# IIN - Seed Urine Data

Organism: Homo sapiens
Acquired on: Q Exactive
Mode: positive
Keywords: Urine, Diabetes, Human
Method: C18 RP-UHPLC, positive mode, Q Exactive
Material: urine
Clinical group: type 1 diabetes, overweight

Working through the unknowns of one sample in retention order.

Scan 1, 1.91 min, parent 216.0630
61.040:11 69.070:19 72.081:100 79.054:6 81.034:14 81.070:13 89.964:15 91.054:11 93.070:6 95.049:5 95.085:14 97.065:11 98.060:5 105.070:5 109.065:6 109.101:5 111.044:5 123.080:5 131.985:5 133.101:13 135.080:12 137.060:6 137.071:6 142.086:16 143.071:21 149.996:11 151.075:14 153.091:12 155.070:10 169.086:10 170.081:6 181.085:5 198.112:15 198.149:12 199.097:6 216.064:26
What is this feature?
Ion formula probably C10H11NNaO3+. Another ion of the same compound would help confirm this.

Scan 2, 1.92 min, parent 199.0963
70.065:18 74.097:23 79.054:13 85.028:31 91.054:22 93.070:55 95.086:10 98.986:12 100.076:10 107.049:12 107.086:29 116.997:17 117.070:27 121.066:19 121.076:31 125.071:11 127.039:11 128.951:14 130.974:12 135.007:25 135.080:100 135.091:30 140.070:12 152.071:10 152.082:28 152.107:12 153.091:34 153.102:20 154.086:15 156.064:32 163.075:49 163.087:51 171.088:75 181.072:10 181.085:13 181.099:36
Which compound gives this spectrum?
Neutral losses: H2O to 181.085, 2 H2O to 163.075, CH2O2 to 153.091, CH2O2 + H2O to 135.080. Small ions: 154.086 C8H12NO2+, 153.102 C8H13N2O+, 152.082 C7H10N3O+, 152.071 C8H10NO2+, 140.070 C7H10NO2+, 135.091 C8H11N2+, 135.080 C9H11O+, 127.039 C6H7O3+, 125.071 C6H9N2O+, 121.076 C7H9N2+, 107.086 C8H11+, 107.049 C7H7O+, 95.086 C7H11+, 93.070 C7H9+, 91.054 C7H7+, 85.028 C4H5O2+, 79.054 C6H7+, 70.065 C4H8N+. No formula scored well. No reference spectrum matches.

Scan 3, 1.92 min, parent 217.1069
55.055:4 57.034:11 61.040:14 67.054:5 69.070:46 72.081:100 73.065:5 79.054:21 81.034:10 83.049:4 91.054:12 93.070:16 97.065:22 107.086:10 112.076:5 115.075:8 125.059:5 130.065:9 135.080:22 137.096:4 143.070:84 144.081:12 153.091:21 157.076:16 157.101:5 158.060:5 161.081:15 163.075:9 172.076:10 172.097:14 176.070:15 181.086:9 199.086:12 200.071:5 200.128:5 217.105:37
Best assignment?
Ion formula probably C10H17O5+.
Fragment ions: 217.105 = C10H17O5+ precursor | 181.086 = C10H13O3+ loss of 2 H2O | 163.075 = C10H11O2+ loss of 3 H2O | 161.081 = C7H13O4+ loss of C3H4O | 153.091 = C9H13O2+ loss of CH2O2 + H2O | 143.070 = C7H11O3+ loss of C3H6O2 | 137.096 = C9H13O+ loss of CH4O4 | 135.080 = C9H11O+ loss of CH6O4 | 125.059 = C7H9O2+ loss of C3H8O3 | 115.075 = C6H11O2+ loss of C4H6O3 | 107.086 = C8H11+ loss of C2H6O5 | 97.065 = C6H9O+ loss of C4H8O4 | 93.070 = C7H9+ loss of C3H8O5 | 91.054 = C7H7+ loss of C3H10O5 | 83.049 = C5H7O+ loss of C5H10O4 | 81.034 = C5H5O+ loss of C5H12O4 | 79.054 = C6H7+ loss of C4H10O5 | 73.065 = C4H9O+ loss of C6H8O4 | 69.070 = C5H9+ loss of C5H8O5 | 67.054 = C5H7+ loss of C5H10O5 | 57.034 = C3H5O+ loss of C7H12O4 | 55.055 = C4H7+ loss of C6H10O5

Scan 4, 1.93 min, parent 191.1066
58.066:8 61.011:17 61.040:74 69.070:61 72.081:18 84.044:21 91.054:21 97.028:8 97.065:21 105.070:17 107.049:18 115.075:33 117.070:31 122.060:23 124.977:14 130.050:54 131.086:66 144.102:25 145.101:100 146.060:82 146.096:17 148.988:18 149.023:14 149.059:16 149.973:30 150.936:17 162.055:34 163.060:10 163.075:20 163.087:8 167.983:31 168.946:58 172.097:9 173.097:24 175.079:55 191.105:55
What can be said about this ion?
The ion is C12H15O2+. Some main peaks are unassigned, so the spectrum may be mixed.

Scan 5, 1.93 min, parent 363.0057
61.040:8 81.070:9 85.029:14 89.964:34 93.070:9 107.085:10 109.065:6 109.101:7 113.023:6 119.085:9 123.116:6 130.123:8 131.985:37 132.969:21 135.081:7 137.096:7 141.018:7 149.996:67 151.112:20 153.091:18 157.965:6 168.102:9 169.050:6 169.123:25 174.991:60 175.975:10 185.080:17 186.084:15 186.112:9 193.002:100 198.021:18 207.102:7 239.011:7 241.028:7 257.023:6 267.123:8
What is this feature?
Small ions: 151.112 C10H15O+, 137.096 C9H13O+, 135.081 C9H11O+, 130.123 C7H16NO+, 123.116 C9H15+, 119.085 C9H11+, 113.023 C5H5O3+, 109.101 C8H13+, 109.065 C7H9O+, 107.085 C8H11+, 93.070 C7H9+, 85.029 C4H5O2+, 81.070 C6H9+. No formula scored well. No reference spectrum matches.

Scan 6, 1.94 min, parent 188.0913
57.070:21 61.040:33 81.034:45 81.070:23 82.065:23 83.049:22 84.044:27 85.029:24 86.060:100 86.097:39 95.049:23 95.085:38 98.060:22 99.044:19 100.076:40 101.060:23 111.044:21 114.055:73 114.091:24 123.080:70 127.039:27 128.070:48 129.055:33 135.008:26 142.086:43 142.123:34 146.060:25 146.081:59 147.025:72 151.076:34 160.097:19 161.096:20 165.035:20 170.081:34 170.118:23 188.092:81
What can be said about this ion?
Ion C8H14NO4+, likely [M+H]+ of C8H13NO4; structure open.
Fragment ions: 188.092 = C8H14NO4+ precursor | 170.081 = C8H12NO3+ loss of H2O | 160.097 = C7H14NO3+ loss of CO | 146.081 = C6H12NO3+ loss of C2H2O | 142.086 = C7H12NO2+ loss of CH2O2 | 129.055 = C6H9O3+ loss of C2H5NO | 128.070 = C6H10NO2+ loss of C2H4O2 | 127.039 = C6H7O3+ loss of C2H7NO | 114.091 = C6H12NO+ loss of C2H2O3 | 114.055 = C5H8NO2+ loss of C3H6O2 | 111.044 = C6H7O2+ loss of C2H7NO2 | 101.060 = C5H9O2+ loss of C3H5NO2 | 100.076 = C5H10NO+ loss of C3H4O3 | 99.044 = C5H7O2+ loss of C3H7NO2 | 98.060 = C5H8NO+ loss of C3H6O3 | 95.085 = C7H11+ loss of CH3NO4 | 95.049 = C6H7O+ loss of C2H7NO3 | 86.097 = C5H12N+ loss of C3H2O4 | 86.060 = C4H8NO+ loss of C4H6O3 | 85.029 = C4H5O2+ loss of C4H9NO2 | 84.044 = C4H6NO+ loss of C4H8O3 | 83.049 = C5H7O+ loss of C3H7NO3 | 82.065 = C5H8N+ loss of C3H6O4 | 81.070 = C6H9+ loss of C2H5NO4 | 81.034 = C5H5O+ loss of C3H9NO3 | 57.070 = C4H9+ loss of C4H5NO4

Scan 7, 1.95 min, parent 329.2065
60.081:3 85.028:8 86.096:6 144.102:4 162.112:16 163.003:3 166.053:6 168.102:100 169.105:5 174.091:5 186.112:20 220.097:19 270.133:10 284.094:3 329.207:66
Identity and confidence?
Ion C16H29N2O5+, likely [M+H]+ of C16H28N2O5; structure open.
Possible structures for C16H28N2O5 [M+H]+ (probability): C[N+](C)(C)CC(CC(=O)[O-])OC(=O)CCC(=O)N1CCCCC1 (in silico) 18% | something else 82%
Fragment ions: 329.207 = C16H29N2O5+ precursor | 270.133 = C13H20NO5+ loss of C3H9N | 186.112 = C9H16NO3+ loss of C7H13NO2 | 174.091 = C11H12NO+ loss of C5H17NO4 | 168.102 = C9H14NO2+ loss of C7H15NO3 | 162.112 = C7H16NO3+ loss of C9H13NO2 | 86.096 = C5H12N+ | 85.028 = C4H5O2+

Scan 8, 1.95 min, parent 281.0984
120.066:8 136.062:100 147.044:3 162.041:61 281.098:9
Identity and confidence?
Tentatively 3-hydroxy-2-(7H-purin-6-ylcarbamoylamino)butanoic acid, CC(O)C(NC(=O)Nc1ncnc2nc[nH]c12)C(=O)O (C10H12N6O4, [M+H]+).
Possible structures for C10H12N6O4 [M+H]+ (probability): 3-hydroxy-2-(7H-purin-6-ylcarbamoylamino)butanoic acid, CC(O)C(NC(=O)Nc1ncnc2nc[nH]c12)C(=O)O 66% | something else 34%
Fragment ions: 281.098 = C10H13N6O4+ precursor | 162.041 = C6H4N5O+ loss of C4H9NO3 | 136.062 = C5H6N5+ loss of C5H7NO4 | 120.066 = C4H10NO3+ loss of C6H3N5O

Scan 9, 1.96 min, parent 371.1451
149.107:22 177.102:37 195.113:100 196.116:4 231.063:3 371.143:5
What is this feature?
Formula candidates: C17H27N2O3S2+ 0.61; C16H23N2O8+ 0.34. The first would be C17H26N2O3S2 as [M+H]+. Assuming C17H27N2O3S2+: assigned ions: 195.113 C10H15N2O2+, 177.102 C10H13N2O+, 149.107 C9H13N2+. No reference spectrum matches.

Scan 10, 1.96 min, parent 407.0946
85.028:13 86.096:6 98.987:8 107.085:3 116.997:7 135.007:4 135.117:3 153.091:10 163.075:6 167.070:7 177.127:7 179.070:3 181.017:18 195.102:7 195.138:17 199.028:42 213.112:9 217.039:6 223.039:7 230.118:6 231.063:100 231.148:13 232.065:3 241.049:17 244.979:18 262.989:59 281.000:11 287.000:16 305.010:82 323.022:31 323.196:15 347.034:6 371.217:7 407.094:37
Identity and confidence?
Ion C17H20NaO10+, likely [M+Na]+ of C17H20O10; structure open. Some main peaks are unassigned, so the spectrum may be mixed.

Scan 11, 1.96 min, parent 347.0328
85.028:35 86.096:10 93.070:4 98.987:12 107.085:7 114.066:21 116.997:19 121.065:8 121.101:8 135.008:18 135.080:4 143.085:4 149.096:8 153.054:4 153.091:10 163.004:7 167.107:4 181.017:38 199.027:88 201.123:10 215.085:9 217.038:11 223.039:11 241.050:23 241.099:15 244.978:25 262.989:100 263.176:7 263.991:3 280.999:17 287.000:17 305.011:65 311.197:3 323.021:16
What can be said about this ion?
Small ions: 121.101 C9H13+, 121.065 C8H9O+, 114.066 C4H8N3O+, 107.085 C8H11+, 86.096 C5H12N+, 85.028 C4H5O2+. No formula scored well. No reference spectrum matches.

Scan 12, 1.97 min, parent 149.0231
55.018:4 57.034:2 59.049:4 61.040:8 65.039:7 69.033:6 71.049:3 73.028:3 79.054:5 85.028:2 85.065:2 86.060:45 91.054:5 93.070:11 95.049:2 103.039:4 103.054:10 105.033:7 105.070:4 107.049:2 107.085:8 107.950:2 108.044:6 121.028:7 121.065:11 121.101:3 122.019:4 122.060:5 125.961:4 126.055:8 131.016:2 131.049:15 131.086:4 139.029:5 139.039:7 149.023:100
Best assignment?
Ion formula probably C8H5O3+.

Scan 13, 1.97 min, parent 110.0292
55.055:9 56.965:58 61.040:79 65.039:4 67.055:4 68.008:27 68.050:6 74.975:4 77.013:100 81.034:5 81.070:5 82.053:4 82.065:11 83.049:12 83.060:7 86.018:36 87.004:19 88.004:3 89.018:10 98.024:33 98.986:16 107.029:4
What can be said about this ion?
No formula scored well. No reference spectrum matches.

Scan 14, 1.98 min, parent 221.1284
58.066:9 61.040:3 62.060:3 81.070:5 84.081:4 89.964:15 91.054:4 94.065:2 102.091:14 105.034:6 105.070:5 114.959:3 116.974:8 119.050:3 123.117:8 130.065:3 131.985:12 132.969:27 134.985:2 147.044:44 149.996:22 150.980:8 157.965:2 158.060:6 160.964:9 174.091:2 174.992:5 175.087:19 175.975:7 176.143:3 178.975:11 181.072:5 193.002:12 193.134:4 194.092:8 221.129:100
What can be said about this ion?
Ion C12H17N2O2+, likely [M+H]+ of C12H16N2O2; structure open.

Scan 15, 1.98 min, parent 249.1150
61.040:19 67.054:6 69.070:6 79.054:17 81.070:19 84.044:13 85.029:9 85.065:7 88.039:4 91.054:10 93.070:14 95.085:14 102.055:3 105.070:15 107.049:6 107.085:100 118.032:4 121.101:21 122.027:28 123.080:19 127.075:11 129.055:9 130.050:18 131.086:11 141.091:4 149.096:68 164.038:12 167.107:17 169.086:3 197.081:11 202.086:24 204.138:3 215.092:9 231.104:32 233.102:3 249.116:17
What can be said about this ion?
Neutral losses: H2O to 231.104. Small ions: 131.086 C10H11+, 129.055 C6H9O3+, 127.075 C7H11O2+, 121.101 C9H13+, 107.085 C8H11+, 105.070 C8H9+, 95.085 C7H11+, 93.070 C7H9+, 91.054 C7H7+, 85.065 C5H9O+, 85.029 C4H5O2+, 81.070 C6H9+, 79.054 C6H7+, 69.070 C5H9+, 67.054 C5H7+. No formula scored well. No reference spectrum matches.

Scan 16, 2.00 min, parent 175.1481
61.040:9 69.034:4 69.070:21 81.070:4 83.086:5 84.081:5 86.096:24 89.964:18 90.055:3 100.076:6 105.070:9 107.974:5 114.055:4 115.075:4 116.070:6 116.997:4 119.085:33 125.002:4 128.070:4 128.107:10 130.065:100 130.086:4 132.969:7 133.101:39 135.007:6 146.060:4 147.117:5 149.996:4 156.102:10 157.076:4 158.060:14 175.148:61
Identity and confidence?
Neutral losses: C3H6 to 133.101, C4H8 to 119.085. Small ions: 133.101 C10H13+, 119.085 C9H11+, 105.070 C8H9+, 69.070 C5H9+. No formula scored well. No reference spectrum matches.
